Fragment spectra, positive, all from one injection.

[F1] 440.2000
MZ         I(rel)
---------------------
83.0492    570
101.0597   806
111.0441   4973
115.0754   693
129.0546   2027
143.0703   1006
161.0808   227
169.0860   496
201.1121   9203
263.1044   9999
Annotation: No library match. No confident formula. Small ions: 143.0703 C7H11O3+, 129.0546 C6H9O3+, 115.0754 C6H11O2+, 111.0441 C6H7O2+, 101.0597 C5H9O2+, 83.0492 C5H7O+. RT 10.0 min.

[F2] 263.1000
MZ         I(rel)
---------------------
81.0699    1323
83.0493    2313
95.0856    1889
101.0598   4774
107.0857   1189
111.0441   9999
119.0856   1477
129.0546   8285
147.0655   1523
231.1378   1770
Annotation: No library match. No confident formula. Small ions: 147.0655 C6H11O4+, 129.0546 C6H9O3+, 111.0441 C6H7O2+, 107.0857 C8H11+, 101.0598 C5H9O2+, 95.0856 C7H11+, 83.0493 C5H7O+, 81.0699 C6H9+. RT 10.0 min.

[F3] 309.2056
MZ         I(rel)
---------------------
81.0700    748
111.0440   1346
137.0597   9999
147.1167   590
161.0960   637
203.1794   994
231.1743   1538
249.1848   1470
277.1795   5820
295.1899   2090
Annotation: Ion C18H29O4+, likely [M+H]+ of C18H28O4; structure open. (p = 0.80). RT 10.0 min.
Peak assignments: 81.0700 C6H9+ | 111.0440 C6H7O2+ | 137.0597 C8H9O2+ | 147.1167 C11H15+ | 161.0960 C11H13O+ | 203.1794 C15H23+ | 231.1743 C16H23O+ (loss of C2H6O3) | 249.1848 C16H25O2+ (loss of C2H4O2) | 277.1795 C17H25O3+ (loss of CH4O) | 295.1899 C17H27O4+ (loss of CH2)

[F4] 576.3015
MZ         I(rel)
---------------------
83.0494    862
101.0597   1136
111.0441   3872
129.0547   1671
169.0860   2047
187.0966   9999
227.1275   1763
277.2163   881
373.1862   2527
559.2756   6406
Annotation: Ion C27H46NO12+, likely [M+NH4]+ of C27H42O12; structure open. (p = 0.90). RT 10.0 min.
Peak assignments: 83.0494 C5H7O+ | 101.0597 C5H9O2+ | 111.0441 C6H7O2+ | 129.0547 C6H9O3+ | 169.0860 C9H13O3+ | 187.0966 C9H15O4+ | 227.1275 C12H19O4+ | 277.2163 C18H29O2+ | 373.1862 C18H29O8+ | 559.2756 C27H43O12+ (loss of NH3)

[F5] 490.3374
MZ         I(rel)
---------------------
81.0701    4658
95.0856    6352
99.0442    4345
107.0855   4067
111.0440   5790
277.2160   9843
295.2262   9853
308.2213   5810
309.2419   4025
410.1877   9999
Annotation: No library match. No confident formula. Small ions: 111.0440 C6H7O2+, 107.0855 C8H11+, 99.0442 C5H7O2+, 95.0856 C7H11+, 81.0701 C6H9+. RT 10.0 min.

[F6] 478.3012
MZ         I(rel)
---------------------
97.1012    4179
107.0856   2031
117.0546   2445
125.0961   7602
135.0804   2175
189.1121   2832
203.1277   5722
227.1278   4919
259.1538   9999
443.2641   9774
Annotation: Best ion formula, uncertain: C23H44NO9+. RT 10.1 min.
Peak assignments: 97.1012 C7H13+ | 107.0856 C8H11+ | 117.0546 C5H9O3+ | 125.0961 C8H13O+ | 135.0804 C9H11O+ | 189.1121 C9H17O4+ | 203.1277 C10H19O4+ | 227.1278 C12H19O4+ | 259.1538 C13H23O5+ | 443.2641 C23H39O8+ (loss of H2O + NH3)

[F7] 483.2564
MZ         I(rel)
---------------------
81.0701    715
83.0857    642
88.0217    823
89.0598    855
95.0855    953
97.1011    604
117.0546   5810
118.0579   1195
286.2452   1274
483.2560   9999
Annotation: Ion C23H40NaO9+, likely [M+Na]+ of C23H40O9; structure open. A better scan would help confirm this. (p = 0.90). RT 10.1 min.
Peak assignments: 81.0701 C6H9+ | 83.0857 C6H11+ | 89.0598 C4H9O2+ | 95.0855 C7H11+ | 97.1011 C7H13+ | 117.0546 C5H9O3+ | 483.2560 C23H40NaO9+ precursor

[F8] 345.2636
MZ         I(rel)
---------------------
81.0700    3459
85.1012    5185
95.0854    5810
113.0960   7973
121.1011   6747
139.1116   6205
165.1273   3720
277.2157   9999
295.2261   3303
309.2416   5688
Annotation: A weak lead: FA 18:1;O3 methyl ester, C19H36O5, [M+H]+. (p = 0.54). RT 10.1 min.
Peak assignments: 81.0700 C6H9+ | 85.1012 C6H13+ | 95.0854 C7H11+ | 113.0960 C7H13O+ | 121.1011 C9H13+ | 139.1116 C9H15O+ | 165.1273 C11H17O+ | 277.2157 C18H29O2+ (loss of CH8O3) | 295.2261 C18H31O3+ (loss of CH6O2) | 309.2416 C19H33O3+ (loss of 2 H2O)

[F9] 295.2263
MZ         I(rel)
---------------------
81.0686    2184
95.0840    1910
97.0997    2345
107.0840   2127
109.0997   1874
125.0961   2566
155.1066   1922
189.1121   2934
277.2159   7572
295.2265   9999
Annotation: Composition C18H31O3+; not identified further. A better scan would help confirm this. RT 10.1 min.

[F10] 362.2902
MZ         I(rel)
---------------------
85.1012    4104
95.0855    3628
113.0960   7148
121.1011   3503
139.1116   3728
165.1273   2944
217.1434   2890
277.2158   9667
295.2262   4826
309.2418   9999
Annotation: A weak lead: FA 18:1;O3 methyl ester, C19H36O5, [M+NH4]+. (p = 0.56). RT 10.1 min.
Peak assignments: 85.1012 C6H13+ | 95.0855 C7H11+ | 113.0960 C7H13O+ | 121.1011 C9H13+ | 139.1116 C9H15O+ | 165.1273 C11H17O+ | 217.1434 C11H21O4+ | 277.2158 C18H29O2+ (loss of CH11NO3) | 295.2262 C18H31O3+ (loss of CH9NO2) | 309.2418 C19H33O3+ (loss of 2 H2O + NH3)

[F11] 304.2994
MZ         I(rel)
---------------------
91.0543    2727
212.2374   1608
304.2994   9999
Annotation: Benzododecinium, CCCCCCCCCCCC[N+](C)(C)Cc1ccccc1 or a close isomer (C21H38N, [M]+). Class: Benzene and substituted derivatives. (p = 0.97). RT 10.1 min.
Peak assignments: 91.0543 C7H7+ | 212.2374 C14H30N+ (loss of C7H8) | 304.2994 C21H38N+ precursor
Ranked candidates for C21H38N [M]+: Benzododecinium, CCCCCCCCCCCC[N+](C)(C)Cc1ccccc1: 0.97 | none of these: 0.03

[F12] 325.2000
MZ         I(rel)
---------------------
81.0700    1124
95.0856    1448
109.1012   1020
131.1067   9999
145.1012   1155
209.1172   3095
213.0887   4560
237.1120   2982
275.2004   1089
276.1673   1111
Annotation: Best ion formula, uncertain: C18H29O5+. A better scan would help confirm this. (p = 0.72). RT 10.1 min.
Peak assignments: 81.0700 C6H9+ | 95.0856 C7H11+ | 109.1012 C8H13+ | 131.1067 C7H15O2+ | 145.1012 C11H13+ | 209.1172 C12H17O3+ | 237.1120 C13H17O4+ (loss of C5H12O)

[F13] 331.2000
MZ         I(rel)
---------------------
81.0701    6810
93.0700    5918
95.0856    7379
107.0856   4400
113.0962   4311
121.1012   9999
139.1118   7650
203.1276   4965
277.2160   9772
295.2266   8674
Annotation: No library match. No confident formula. Small ions: 139.1118 C9H15O+, 121.1012 C9H13+, 113.0962 C7H13O+, 107.0856 C8H11+, 95.0856 C7H11+, 93.0700 C7H9+, 81.0701 C6H9+. RT 10.1 min.

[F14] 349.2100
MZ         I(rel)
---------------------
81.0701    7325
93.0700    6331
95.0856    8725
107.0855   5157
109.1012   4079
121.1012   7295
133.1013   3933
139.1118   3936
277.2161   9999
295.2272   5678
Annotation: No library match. No confident formula. Small ions: 139.1118 C9H15O+, 133.1013 C10H13+, 121.1012 C9H13+, 109.1012 C8H13+, 107.0855 C8H11+, 95.0856 C7H11+, 93.0700 C7H9+, 81.0701 C6H9+. RT 10.1 min.

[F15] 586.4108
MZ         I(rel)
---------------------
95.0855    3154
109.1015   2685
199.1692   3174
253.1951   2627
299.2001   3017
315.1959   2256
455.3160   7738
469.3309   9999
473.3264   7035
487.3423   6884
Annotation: Best ion formula, uncertain: C35H56NO6+. (p = 0.90). RT 10.1 min.
Peak assignments: 95.0855 C7H11+ | 109.1015 C8H13+ | 199.1692 C12H23O2+ | 253.1951 C19H25+ | 299.2001 C20H27O2+ | 315.1959 C20H27O3+ | 455.3160 C29H43O4+ | 469.3309 C30H45O4+ | 473.3264 C29H45O5+ | 487.3423 C30H47O5+ (loss of C5H9NO)

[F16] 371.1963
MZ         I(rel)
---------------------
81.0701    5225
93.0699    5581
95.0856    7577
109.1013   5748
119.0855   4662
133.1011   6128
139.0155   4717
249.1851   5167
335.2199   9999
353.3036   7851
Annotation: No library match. No confident formula. Neutral losses: HCl to 335.2199. Small ions: 133.1011 C10H13+, 119.0855 C9H11+, 109.1013 C8H13+, 95.0856 C7H11+, 93.0699 C7H9+, 81.0701 C6H9+. RT 10.2 min.

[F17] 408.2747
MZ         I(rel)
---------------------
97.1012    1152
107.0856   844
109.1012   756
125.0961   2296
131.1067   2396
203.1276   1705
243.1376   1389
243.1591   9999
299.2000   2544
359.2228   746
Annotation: Ion C23H38NO5+, likely [M+NH4]+ of C23H34O5; structure open. (p = 0.78). RT 10.2 min.
Peak assignments: 97.1012 C7H13+ | 107.0856 C8H11+ | 109.1012 C8H13+ | 125.0961 C8H13O+ | 131.1067 C7H15O2+ | 203.1276 C10H19O4+ | 243.1591 C13H23O4+ | 299.2000 C20H27O2+ | 359.2228 C22H31O4+ (loss of CH7NO)

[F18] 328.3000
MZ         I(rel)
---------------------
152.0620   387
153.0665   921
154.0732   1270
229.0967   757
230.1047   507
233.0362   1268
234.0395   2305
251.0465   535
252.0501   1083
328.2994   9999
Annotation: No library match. No confident formula. RT 10.2 min.

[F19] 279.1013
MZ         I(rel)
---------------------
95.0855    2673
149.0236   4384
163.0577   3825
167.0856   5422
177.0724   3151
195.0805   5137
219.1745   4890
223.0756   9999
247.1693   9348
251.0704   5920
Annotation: Ion C18H15O3+, likely [M+H]+ of C18H14O3; structure open. RT 10.3 min.

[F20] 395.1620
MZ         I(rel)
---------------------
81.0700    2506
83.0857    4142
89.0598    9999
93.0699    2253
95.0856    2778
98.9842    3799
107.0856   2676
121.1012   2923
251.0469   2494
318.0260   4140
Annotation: Ion C20H28O6P+, likely [M+H]+ of C20H27O6P; structure open. A better scan would help confirm this. (p = 0.87). RT 10.3 min.
Peak assignments: 81.0700 C6H9+ | 83.0857 C6H11+ | 89.0598 C4H9O2+ | 93.0699 C7H9+ | 95.0856 C7H11+ | 98.9842 H4O4P+ | 107.0856 C8H11+ | 121.1012 C9H13+ | 251.0469 C12H12O4P+
Ranked candidates for C20H27O6P [M+H]+: CCCCOCCOCCOP(=O)(Oc1ccccc1)Oc1ccccc1 (in silico): 0.16 | none of these: 0.84

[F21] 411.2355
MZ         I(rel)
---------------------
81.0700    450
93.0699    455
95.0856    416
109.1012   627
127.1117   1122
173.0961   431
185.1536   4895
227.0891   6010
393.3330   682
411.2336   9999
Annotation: Best ion formula, uncertain: C20H36NaO7+. (p = 0.55). RT 10.3 min.
Peak assignments: 81.0700 C6H9+ | 93.0699 C7H9+ | 95.0856 C7H11+ | 109.1012 C8H13+ | 127.1117 C8H15O+ | 173.0961 C12H13O+ | 185.1536 C11H21O2+ | 227.0891 C9H16NaO5+ | 411.2336 C20H36NaO7+ precursor

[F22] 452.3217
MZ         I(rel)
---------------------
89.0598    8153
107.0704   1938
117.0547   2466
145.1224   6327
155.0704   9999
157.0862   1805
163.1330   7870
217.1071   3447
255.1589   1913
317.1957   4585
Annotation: Likely Bis[2-(2-butoxyethoxy)ethyl] hexandioate, CCCCOCCOCCOC(=O)CCCCC(=O)OCCOCCOCCCC (C22H42O8, [M+NH4]+). (p = 0.75). RT 10.4 min.
Peak assignments: 89.0598 C4H9O2+ | 107.0704 C4H11O3+ | 117.0547 C5H9O3+ | 145.1224 C8H17O2+ | 155.0704 C8H11O3+ | 157.0862 C8H13O3+ | 163.1330 C8H19O3+ | 217.1071 C10H17O5+
Ranked candidates for C22H42O8 [M+NH4]+: Bis[2-(2-butoxyethoxy)ethyl] hexandioate, CCCCOCCOCCOC(=O)CCCCC(=O)OCCOCCOCCCC: 0.75 | none of these: 0.25

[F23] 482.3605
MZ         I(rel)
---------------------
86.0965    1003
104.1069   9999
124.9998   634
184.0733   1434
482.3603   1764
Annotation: Likely the lipid LPC O-16:0 (C24H52NO6P, [M+H]+). (p = 0.84). RT 10.4 min.
Peak assignments: 86.0965 C5H12N+ | 104.1069 C5H14NO+ | 124.9998 C2H6O4P+ | 184.0733 C5H15NO4P+ | 482.3603 C24H53NO6P+ precursor

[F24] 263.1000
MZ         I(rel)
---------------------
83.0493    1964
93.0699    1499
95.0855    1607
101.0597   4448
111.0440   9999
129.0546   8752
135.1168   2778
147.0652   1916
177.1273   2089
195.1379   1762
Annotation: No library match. No confident formula. Small ions: 147.0652 C6H11O4+, 129.0546 C6H9O3+, 111.0440 C6H7O2+, 101.0597 C5H9O2+, 95.0855 C7H11+, 93.0699 C7H9+, 83.0493 C5H7O+. RT 10.4 min.

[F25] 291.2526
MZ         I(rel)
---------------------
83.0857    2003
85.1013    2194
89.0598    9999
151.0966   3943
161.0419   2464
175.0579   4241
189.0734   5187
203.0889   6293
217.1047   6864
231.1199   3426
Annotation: Ion C16H35O4+, likely [M+H]+ of C16H34O4; structure open. RT 10.4 min.

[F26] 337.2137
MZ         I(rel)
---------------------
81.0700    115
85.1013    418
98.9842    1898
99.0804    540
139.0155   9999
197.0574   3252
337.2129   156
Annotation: Best ion formula, uncertain: C16H34O5P+. This ion alone may not settle the call. (p = 0.76). RT 10.4 min.
Peak assignments: 85.1013 C6H13+ | 98.9842 H4O4P+ | 99.0804 C6H11O+ | 139.0155 C3H8O4P+ | 197.0574 C6H14O5P+ | 337.2129 C16H34O5P+ precursor

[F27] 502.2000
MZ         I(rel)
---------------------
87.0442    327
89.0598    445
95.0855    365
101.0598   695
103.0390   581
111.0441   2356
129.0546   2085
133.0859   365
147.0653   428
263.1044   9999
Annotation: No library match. No confident formula. Small ions: 129.0546 C6H9O3+, 111.0441 C6H7O2+, 103.0390 C4H7O3+, 101.0598 C5H9O2+. RT 10.4 min.

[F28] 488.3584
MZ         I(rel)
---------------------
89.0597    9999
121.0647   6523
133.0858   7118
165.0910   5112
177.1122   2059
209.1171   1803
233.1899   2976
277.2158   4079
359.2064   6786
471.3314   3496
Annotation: Likely CC(C)(C)CC(C)(C)c1ccc(OCCOCCOCCOCCOCCOCCO)cc1 (C26H46O7, [M+NH4]+). (p = 0.78). RT 10.4 min.
Peak assignments: 121.0647 C8H9O+ | 165.0910 C10H13O2+ | 209.1171 C12H17O3+ | 233.1899 C16H25O+ | 359.2064 C18H31O7+ | 471.3314 C26H47O7+ (loss of NH3)
Ranked candidates for C26H46O7 [M+NH4]+: CC(C)(C)CC(C)(C)c1ccc(OCCOCCOCCOCCOCCOCCO)cc1: 0.78 | none of these: 0.22

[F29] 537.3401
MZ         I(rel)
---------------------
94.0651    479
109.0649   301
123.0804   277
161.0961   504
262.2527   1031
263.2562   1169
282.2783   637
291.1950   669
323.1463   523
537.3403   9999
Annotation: Composition C28H50NaO8+; not identified further. This ion alone may not settle the call. (p = 0.93). RT 10.4 min.
Peak assignments: 109.0649 C7H9O+ | 123.0804 C8H11O+ | 161.0961 C11H13O+ | 291.1950 C18H27O3+ | 323.1463 C15H24NaO6+ | 537.3403 C28H50NaO8+ precursor

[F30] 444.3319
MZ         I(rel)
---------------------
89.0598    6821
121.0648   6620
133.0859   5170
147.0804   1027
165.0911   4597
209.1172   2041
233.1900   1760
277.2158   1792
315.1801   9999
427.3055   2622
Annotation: Likely CC(C)(C)CC(C)(C)c1ccc(OCCOCCOCCOCCOCCO)cc1 (C24H42O6, [M+NH4]+). (p = 0.77). RT 10.4 min.
Peak assignments: 121.0648 C8H9O+ | 147.0804 C10H11O+ | 165.0911 C10H13O2+ | 209.1172 C12H17O3+ | 233.1900 C16H25O+ | 315.1801 C16H27O6+ | 427.3055 C24H43O6+ (loss of NH3)
Ranked candidates for C24H42O6 [M+NH4]+: CC(C)(C)CC(C)(C)c1ccc(OCCOCCOCCOCCOCCO)cc1: 0.77 | none of these: 0.23

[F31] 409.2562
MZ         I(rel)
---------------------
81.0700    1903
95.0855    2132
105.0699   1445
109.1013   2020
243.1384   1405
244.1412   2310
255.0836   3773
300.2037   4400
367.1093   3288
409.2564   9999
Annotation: Ion C21H38NaO6+, likely [M+Na]+ of C21H38O6; structure open. This ion alone may not settle the call. (p = 0.92). RT 10.4 min.
Peak assignments: 81.0700 C6H9+ | 95.0855 C7H11+ | 105.0699 C8H9+ | 109.1013 C8H13+ | 255.0836 C10H16NaO6+ | 409.2564 C21H38NaO6+ precursor

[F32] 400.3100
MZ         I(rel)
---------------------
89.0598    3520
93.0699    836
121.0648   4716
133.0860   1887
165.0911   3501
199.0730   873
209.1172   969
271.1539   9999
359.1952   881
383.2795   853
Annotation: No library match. No confident formula. Small ions: 133.0860 C6H13O3+, 121.0648 C8H9O+, 93.0699 C7H9+, 89.0598 C4H9O2+. Often a marker: 133.0860 (polyethylene glycol unit), 89.0598 (polyethylene glycol unit); isomers are possible. RT 10.4 min.

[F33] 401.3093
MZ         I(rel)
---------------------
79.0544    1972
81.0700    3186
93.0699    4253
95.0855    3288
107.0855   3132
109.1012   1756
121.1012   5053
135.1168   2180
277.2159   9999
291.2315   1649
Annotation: Best ion formula, uncertain: C22H42NO5+. What was isolated is the M+1 isotope of that ion. (p = 0.72). RT 10.5 min.

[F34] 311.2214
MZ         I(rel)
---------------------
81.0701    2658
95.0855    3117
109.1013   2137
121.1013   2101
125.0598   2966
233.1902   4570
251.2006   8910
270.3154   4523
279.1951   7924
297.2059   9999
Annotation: Ion C18H31O4+, likely [M+H]+ of C18H30O4; structure open. (p = 0.81). RT 10.5 min.
Peak assignments: 81.0701 C6H9+ | 95.0855 C7H11+ | 109.1013 C8H13+ | 121.1013 C9H13+ | 125.0598 C7H9O2+ | 233.1902 C16H25O+ (loss of C2H6O3) | 251.2006 C16H27O2+ (loss of C2H4O2) | 279.1951 C17H27O3+ (loss of CH4O) | 297.2059 C17H29O4+ (loss of CH2)

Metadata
Source given for the study: environmental samples
Instrument: Q Exactive
Run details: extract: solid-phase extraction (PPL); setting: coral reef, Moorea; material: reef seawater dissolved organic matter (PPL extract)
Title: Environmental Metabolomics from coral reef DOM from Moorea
